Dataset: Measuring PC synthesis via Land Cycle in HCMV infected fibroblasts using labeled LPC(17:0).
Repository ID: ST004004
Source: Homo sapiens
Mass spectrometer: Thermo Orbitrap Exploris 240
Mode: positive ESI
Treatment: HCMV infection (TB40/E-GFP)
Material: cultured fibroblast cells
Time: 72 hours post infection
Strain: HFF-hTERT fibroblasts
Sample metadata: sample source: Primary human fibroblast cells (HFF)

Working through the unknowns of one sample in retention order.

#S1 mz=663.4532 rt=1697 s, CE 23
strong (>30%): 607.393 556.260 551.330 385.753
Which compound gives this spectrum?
Best ion formula, uncertain: C42H64O4P+.

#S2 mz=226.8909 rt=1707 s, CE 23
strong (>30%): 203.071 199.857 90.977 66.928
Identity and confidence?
Reads as inorganic or metal-containing ion. Estimated probability 0.65. The spectrum may be mixed.

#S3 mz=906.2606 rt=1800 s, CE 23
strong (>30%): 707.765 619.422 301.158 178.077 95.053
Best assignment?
Reads as siloxane background ion. A better scan would help confirm this. Estimated probability 0.93.
